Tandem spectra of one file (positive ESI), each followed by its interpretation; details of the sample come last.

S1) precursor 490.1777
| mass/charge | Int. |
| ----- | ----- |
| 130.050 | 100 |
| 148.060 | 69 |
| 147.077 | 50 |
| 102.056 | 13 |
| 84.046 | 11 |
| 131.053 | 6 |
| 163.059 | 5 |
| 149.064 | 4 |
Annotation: Likely magnesium adduct ion: MgC17H30N4O11+. Confidence 0.56. RT = 0.4 min

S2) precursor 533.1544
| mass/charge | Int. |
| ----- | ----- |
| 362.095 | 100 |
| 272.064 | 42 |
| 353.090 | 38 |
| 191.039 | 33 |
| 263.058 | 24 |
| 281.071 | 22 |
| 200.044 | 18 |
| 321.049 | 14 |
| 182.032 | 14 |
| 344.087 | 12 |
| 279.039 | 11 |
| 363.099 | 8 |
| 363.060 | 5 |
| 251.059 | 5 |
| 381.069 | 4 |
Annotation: Precursor loses C6H12O6 to 353.090. Formula candidates: C20H29N4O11S+ (100% of fragment height). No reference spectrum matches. RT = 0.4 min

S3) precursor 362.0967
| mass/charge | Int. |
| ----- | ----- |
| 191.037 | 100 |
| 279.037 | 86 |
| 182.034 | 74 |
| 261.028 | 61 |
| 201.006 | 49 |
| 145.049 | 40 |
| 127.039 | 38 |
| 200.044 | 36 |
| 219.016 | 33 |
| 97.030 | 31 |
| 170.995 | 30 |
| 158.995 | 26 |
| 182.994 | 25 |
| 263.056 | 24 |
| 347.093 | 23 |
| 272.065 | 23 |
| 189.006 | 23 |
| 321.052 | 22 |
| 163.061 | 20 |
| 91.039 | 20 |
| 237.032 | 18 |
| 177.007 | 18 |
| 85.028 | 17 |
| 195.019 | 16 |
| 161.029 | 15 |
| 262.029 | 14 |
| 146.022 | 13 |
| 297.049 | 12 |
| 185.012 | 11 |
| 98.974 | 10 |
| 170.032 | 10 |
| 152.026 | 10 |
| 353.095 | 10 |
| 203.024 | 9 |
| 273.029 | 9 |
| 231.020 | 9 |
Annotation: Precursor loses C6H10O5 to 200.044, C6H12O6 to 182.034. Small ions: 91.039 C3H7O3+, 85.028 C4H5O2+. No formula scored well. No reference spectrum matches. RT = 0.4 min

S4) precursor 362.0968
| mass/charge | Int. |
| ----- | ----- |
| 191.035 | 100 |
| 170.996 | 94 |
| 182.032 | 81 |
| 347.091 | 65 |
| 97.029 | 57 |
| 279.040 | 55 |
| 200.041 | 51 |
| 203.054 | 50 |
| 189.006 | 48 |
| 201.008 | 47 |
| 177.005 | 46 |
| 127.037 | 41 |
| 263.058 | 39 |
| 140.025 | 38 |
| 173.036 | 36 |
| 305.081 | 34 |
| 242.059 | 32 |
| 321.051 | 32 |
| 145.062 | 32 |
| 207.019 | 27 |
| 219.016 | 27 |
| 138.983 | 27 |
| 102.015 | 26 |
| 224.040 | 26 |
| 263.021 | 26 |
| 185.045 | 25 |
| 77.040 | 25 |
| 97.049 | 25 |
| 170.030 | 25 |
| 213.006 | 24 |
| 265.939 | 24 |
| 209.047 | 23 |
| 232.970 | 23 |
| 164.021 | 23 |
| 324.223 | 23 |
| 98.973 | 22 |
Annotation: Small ions: 97.029 C5H5O2+, 77.040 C6H5+. No formula scored well. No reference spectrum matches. RT = 0.9 min

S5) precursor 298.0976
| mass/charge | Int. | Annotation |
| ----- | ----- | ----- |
| 136.062 | 100 | C5H6N5+ loss of C6H10O3S |
| 137.059 | 12 | C6H7N3O+• |
| 119.037 | 10 | C7H5NO+• |
| 209.075 | 7 | C10H13N2OS+ loss of CH3N3O2 |
| 153.006 | 7 |  |
| 137.094 | 6 |  |
| 109.108 | 5 |  |
| 125.024 | 5 | C6H5O3+ loss of C5H11N5S |
| 158.901 | 5 |  |
| 119.085 | 4 |  |
| 168.005 | 4 |  |
| 252.909 | 4 |  |
| 166.953 | 4 |  |
| 174.987 | 4 |  |
| 237.030 | 4 |  |
| 153.047 | 4 |  |
Annotation: [M+H]+ of C11H15N5O3S; a weak lead is 5'-methylthioadenosine, CSCC1OC(n2cnc3c(N)ncnc32)C(O)C1O or something close to it. Class: 5'-deoxyribonucleosides. A better scan would help confirm this. Confidence 0.54. RT = 1.0 min.
Ranked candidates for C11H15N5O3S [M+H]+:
5'-methylthioadenosine, CSCC1OC(n2cnc3c(N)ncnc32)C(O)C1O: 30%
CSC1C(O)C(CO)OC1n1cnc2c(N)ncnc21: 3%
not listed: 67%

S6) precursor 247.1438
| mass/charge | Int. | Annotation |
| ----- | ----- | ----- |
| 146.060 | 100 | C9H8NO+ loss of C5H11NO |
| 144.082 | 75 | C10H10N+ loss of C4H9NO2 |
| 118.067 | 62 |  |
| 188.072 | 34 | C11H10NO2+ loss of C3H9N |
| 143.073 | 23 | C10H9N+• |
| 142.068 | 21 |  |
| 170.061 | 12 | C11H8NO+ loss of C3H11NO |
| 171.065 | 10 |  |
| 147.060 | 10 |  |
| 88.971 | 10 |  |
| 81.039 | 9 |  |
| 117.072 | 9 |  |
| 189.076 | 8 |  |
| 117.057 | 7 |  |
| 188.974 | 7 |  |
| 130.073 | 7 |  |
| 170.964 | 7 |  |
| 199.067 | 6 |  |
| 208.936 | 6 |  |
| 135.058 | 6 |  |
| 145.083 | 6 |  |
| 115.048 | 6 |  |
Annotation: The ion is C14H19N2O2+. A better scan would help confirm this. Confidence 0.97. RT = 1.3 min

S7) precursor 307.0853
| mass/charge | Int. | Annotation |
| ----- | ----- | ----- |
| 241.108 | 100 | C13H13N4O+ loss of H2O2S |
| 124.088 | 78 | C6H10N3+ loss of C7H5NO3S |
| 123.079 | 54 | C6H9N3+• |
| 307.087 | 54 | C13H15N4O3S+ (precursor) |
| 184.007 | 52 | C7H6NO3S+ loss of C6H9N3 |
| 204.043 | 46 |  |
| 136.041 | 45 |  |
| 213.116 | 39 |  |
| 120.044 | 30 | C5H4N4+• |
| 148.053 | 23 | C9H8O2+• |
| 186.030 | 22 |  |
| 122.070 | 22 |  |
| 138.057 | 15 |  |
| 205.052 | 14 |  |
| 198.055 | 14 | C12H8NO2+ loss of CH7N3OS |
| 180.047 | 13 | C7H8N4S+• |
| 108.044 | 10 | C4H4N4+• |
| 95.059 | 10 |  |
| 242.109 | 10 |  |
| 187.006 | 9 |  |
| 125.089 | 8 |  |
| 125.066 | 7 |  |
| 215.128 | 7 |  |
| 214.114 | 7 |  |
| 156.990 | 7 |  |
| 175.078 | 7 |  |
| 200.866 | 7 |  |
| 222.891 | 7 |  |
| 241.991 | 7 |  |
| 167.053 | 6 | C9H11OS+ loss of C4H4N4O2 |
| 154.051 | 6 |  |
| 175.993 | 6 |  |
| 179.022 | 6 |  |
| 269.066 | 6 |  |
| 198.103 | 5 | C12H12N3+ loss of CH3NO3S |
| 198.015 | 5 |  |
Annotation: Likely Cc1cc(C)nc(NS(=O)(=O)c2ccc(NC=O)cc2)n1 (C13H14N4O3S, [M+H]+). Class: Benzene and substituted derivatives. Confidence 0.70. RT = 2.6 min.
Ranked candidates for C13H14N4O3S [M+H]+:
Cc1cc(C)nc(NS(=O)(=O)c2ccc(NC=O)cc2)n1: 70%
not listed: 30%

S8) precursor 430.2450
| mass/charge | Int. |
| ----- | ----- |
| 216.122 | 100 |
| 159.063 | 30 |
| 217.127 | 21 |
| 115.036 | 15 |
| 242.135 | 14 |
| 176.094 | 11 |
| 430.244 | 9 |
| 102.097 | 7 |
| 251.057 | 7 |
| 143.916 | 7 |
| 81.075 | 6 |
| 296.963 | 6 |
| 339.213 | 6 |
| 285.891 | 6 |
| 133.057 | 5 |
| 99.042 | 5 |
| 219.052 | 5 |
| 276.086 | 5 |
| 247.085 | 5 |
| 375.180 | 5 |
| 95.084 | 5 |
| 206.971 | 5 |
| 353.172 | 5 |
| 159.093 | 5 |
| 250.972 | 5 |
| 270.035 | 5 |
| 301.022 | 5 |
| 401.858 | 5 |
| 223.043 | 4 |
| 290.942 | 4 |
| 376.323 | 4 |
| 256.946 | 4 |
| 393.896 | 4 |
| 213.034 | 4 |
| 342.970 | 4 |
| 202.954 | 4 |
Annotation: Best ion formula, uncertain: C21H36NO8+. A better scan would help confirm this. RT = 3.4 min

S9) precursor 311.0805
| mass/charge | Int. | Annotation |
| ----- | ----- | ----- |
| 156.077 | 100 | C6H10N3O2+ loss of C6H5NO2S |
| 108.045 | 38 | C6H6NO+ |
| 156.012 | 25 | C6H6NO2S+ loss of C6H9N3O2 |
| 311.080 | 17 | C12H15N4O4S+ (precursor) |
| 245.103 | 16 | C12H13N4O2+ loss of H2O2S |
| 154.061 | 13 | C6H8N3O2+ loss of C6H7NO2S |
| 173.058 | 12 |  |
| 218.023 | 11 | C6H8N3O4S+ loss of C6H7N |
| 92.051 | 9 |  |
| 157.079 | 8 |  |
| 230.080 | 6 |  |
| 141.054 | 6 |  |
| 155.069 | 6 |  |
| 127.050 | 5 | C5H7N2O2+ loss of C7H8N2O2S |
Annotation: Likely Sulfadimethoxine, COc1cc(NS(=O)(=O)c2ccc(N)cc2)nc(OC)n1 (C12H14N4O4S, [M+H]+). Class: Benzene and substituted derivatives. Confidence 0.78. RT = 3.9 min.
Ranked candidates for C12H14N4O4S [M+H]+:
Sulfadimethoxine, COc1cc(NS(=O)(=O)c2ccc(N)cc2)nc(OC)n1: 78%
sulphamoprine, COc1cc(OC)nc(NS(=O)(=O)c2ccc(N)cc2)n1: 9%
Sulfadoxine, COc1ncnc(NS(=O)(=O)c2ccc(N)cc2)c1OC: 5%
not listed: 8%

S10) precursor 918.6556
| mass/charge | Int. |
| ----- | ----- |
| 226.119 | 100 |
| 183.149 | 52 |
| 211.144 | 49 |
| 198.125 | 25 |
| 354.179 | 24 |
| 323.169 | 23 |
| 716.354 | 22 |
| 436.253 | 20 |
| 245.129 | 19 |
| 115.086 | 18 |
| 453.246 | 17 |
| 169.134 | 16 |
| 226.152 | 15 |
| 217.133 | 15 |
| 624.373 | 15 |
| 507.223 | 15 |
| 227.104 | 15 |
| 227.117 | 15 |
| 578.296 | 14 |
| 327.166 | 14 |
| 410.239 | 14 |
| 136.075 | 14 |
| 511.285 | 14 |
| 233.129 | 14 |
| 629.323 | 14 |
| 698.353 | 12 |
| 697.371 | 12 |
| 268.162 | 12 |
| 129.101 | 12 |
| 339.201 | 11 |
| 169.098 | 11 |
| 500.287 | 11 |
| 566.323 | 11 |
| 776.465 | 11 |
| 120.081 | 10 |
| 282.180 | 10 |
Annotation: Small ions: 169.134 C9H17N2O+, 120.081 C8H10N+, 115.086 C5H11N2O+. No formula scored well. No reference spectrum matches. RT = 5.0 min

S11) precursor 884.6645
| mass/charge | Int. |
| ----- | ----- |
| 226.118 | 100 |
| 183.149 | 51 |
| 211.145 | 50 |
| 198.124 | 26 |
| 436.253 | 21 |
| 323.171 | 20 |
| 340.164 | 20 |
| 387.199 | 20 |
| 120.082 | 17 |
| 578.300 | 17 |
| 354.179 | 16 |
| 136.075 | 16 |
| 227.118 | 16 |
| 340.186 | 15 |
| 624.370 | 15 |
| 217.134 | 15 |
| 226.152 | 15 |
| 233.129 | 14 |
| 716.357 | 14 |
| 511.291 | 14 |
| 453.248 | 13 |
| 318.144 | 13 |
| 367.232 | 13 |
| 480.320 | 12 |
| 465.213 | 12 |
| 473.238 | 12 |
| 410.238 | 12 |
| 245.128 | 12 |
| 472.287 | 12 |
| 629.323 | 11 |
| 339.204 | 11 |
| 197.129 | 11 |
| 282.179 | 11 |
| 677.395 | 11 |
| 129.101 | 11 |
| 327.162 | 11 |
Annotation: Small ions: 120.082 C8H10N+. Possible markers: 120.082 (phenylalanine immonium). No formula scored well. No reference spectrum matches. RT = 5.0 min

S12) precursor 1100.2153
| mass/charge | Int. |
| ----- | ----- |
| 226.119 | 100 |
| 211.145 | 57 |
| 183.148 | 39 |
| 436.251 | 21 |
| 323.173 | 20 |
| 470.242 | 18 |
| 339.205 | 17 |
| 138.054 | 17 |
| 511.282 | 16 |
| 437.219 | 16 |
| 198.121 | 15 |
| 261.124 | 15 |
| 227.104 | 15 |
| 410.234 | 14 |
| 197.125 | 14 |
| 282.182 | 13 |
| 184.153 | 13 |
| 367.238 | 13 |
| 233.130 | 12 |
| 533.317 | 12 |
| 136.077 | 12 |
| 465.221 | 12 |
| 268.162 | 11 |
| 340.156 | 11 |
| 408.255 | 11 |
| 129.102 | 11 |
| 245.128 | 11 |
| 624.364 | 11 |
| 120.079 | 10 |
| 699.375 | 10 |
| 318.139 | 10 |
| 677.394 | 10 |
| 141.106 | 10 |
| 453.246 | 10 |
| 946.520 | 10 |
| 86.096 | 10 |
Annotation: Small ions: 129.102 C6H13N2O+, 86.096 C5H12N+. No formula scored well. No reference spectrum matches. RT = 5.0 min

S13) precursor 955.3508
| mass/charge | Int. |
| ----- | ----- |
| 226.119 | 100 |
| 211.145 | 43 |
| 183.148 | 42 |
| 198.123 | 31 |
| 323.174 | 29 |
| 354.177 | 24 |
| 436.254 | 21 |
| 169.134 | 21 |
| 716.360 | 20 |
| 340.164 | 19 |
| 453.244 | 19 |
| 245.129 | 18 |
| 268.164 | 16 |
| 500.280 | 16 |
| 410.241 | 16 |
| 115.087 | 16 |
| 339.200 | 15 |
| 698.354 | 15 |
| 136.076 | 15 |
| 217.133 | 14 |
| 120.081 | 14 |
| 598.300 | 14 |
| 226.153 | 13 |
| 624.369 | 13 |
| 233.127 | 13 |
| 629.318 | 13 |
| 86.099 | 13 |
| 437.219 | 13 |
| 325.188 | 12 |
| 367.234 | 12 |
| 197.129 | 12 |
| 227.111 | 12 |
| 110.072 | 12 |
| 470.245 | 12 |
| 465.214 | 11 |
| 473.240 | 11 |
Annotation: Small ions: 169.134 C9H17N2O+, 136.076 C8H10NO+, 120.081 C8H10N+, 115.087 C5H11N2O+. No formula scored well. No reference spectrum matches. RT = 5.0 min

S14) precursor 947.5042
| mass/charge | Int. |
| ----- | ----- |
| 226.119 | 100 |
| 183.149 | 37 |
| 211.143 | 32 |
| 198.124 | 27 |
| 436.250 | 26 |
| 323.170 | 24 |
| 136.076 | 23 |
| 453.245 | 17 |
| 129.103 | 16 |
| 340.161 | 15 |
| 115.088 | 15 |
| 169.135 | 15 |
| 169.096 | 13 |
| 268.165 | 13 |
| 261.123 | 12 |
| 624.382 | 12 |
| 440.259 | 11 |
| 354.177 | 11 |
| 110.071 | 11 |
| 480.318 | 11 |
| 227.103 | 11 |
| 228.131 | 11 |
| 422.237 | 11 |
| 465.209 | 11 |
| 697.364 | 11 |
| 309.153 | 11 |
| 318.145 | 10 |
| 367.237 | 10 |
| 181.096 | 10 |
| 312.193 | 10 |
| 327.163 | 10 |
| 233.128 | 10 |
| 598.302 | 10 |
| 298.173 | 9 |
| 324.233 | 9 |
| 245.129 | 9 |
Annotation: Small ions: 169.135 C9H17N2O+, 110.071 C5H8N3+. No formula scored well. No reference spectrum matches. RT = 5.1 min

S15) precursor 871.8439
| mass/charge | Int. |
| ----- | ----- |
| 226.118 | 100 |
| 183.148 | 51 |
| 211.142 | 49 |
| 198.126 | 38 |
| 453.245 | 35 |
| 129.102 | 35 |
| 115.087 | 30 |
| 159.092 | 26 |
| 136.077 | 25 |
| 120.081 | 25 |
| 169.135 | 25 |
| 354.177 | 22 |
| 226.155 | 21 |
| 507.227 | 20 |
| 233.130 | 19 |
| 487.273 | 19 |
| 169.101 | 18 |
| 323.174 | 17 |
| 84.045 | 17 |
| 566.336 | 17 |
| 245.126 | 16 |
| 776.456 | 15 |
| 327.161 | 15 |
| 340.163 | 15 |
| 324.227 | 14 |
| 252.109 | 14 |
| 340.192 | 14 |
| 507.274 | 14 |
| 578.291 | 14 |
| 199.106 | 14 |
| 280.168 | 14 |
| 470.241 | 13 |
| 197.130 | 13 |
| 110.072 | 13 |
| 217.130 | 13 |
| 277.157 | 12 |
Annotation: Small ions: 159.092 C10H11N2+, 136.077 C8H10NO+, 120.081 C8H10N+, 115.087 C5H11N2O+, 84.045 C4H6NO+. Possible markers: 159.092 (tryptophan immonium), 136.077 (tyrosine immonium), 120.081 (phenylalanine immonium). No formula scored well. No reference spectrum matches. RT = 5.1 min

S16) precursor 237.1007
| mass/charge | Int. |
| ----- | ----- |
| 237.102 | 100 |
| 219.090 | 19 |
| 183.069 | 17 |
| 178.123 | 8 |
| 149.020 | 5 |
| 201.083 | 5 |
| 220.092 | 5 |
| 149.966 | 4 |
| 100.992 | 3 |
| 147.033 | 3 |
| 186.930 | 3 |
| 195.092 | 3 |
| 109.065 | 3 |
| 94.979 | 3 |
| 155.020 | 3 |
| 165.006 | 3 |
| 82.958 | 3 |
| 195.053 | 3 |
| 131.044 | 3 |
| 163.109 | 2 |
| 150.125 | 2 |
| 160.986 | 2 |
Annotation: Best ion formula, uncertain: C15H13N2O+. A better scan would help confirm this. RT = 5.2 min

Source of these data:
Organism or sample type: Homo sapiens
Instrument: maXis
Clinical group: healthy
Method: positive ESI, C18 RP-UPLC, maXis Impact, 10 uL injection
Material: breast milk
Extract: methanol-water (4:1)
MassIVE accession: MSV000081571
